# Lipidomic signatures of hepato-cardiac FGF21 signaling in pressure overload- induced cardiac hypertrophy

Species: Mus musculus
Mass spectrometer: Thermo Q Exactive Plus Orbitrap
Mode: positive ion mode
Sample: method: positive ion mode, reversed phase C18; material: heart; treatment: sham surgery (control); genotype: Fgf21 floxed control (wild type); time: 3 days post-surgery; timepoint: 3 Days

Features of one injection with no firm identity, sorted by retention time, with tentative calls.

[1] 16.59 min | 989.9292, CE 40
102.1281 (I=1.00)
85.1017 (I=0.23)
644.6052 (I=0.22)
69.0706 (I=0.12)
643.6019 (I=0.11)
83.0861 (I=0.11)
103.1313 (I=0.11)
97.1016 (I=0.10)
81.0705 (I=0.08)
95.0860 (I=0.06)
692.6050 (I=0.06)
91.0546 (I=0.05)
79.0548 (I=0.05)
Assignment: The ion is C63H122NO6+. What was isolated is the M+1 isotope of that ion. Estimated probability 0.93. The spectrum may be mixed.

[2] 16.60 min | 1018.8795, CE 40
673.6105 (I=1.00)
81.0705 (I=0.43) <C6H9+>
95.0860 (I=0.35) <C7H11+>
91.0547 (I=0.35) <C7H7+>
79.0548 (I=0.24) <C6H7+>
93.0704 (I=0.24) <C7H9+>
109.1015 (I=0.17) <C8H13+>
649.5186 (I=0.15) <C43H69O4+>
102.1282 (I=0.14)
74.0971 (I=0.14)
131.0854 (I=0.14) <C10H11+>
107.0858 (I=0.13) <C8H11+>
105.0703 (I=0.12) <C8H9+>
719.5926 (I=0.11)
83.0861 (I=0.11) <C6H11+>
647.4979 (I=0.10)
119.0860 (I=0.10) <C9H11+>
121.1011 (I=0.10) <C9H13+>
129.0698 (I=0.09) <C10H9+>
117.0702 (I=0.09) <C9H9+>
88.1129 (I=0.09)
133.1016 (I=0.08) <C10H13+>
311.2350 (I=0.08)
293.2272 (I=0.07) <C22H29+>
135.1170 (I=0.07) <C10H15+>
721.6161 (I=0.07) <C48H81O4+>
85.1017 (I=0.07) <C6H13+>
132.1020 (I=0.07)
97.1017 (I=0.07) <C7H13+>
123.1173 (I=0.06) <C9H15+>
171.1161 (I=0.06)
143.0861 (I=0.05) <C11H11+>
97.0649 (I=0.05) <C6H9O+>
227.1787 (I=0.05)
213.1637 (I=0.05) <C16H21+>
71.0862 (I=0.05) <C5H11+>
Assignment: The ion is C66H116NO6+. Class: Glycerolipids. Estimated probability 0.98.

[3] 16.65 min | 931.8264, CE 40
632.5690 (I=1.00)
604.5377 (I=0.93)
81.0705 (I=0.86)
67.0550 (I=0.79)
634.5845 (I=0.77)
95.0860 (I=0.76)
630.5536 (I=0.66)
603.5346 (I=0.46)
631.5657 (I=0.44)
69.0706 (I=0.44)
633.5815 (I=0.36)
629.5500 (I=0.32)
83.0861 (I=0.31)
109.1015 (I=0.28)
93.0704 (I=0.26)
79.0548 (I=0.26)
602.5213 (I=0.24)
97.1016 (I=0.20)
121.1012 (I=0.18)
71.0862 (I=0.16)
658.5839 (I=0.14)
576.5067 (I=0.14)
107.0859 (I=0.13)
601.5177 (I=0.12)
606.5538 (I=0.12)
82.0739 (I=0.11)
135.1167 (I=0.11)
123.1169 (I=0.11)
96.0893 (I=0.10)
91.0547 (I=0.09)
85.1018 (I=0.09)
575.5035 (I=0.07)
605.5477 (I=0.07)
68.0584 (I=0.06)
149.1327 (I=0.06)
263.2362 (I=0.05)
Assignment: Small ions: 149.1327 C11H17+, 135.1167 C10H15+, 123.1169 C9H15+, 121.1012 C9H13+, 109.1015 C8H13+, 107.0859 C8H11+, 97.1016 C7H13+, 95.0860 C7H11+, 93.0704 C7H9+, 91.0547 C7H7+, 85.1018 C6H13+, 83.0861 C6H11+, 81.0705 C6H9+, 79.0548 C6H7+, 71.0862 C5H11+, 69.0706 C5H9+, 67.0550 C5H7+. Formula: undetermined. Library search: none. The spectrum may be mixed.
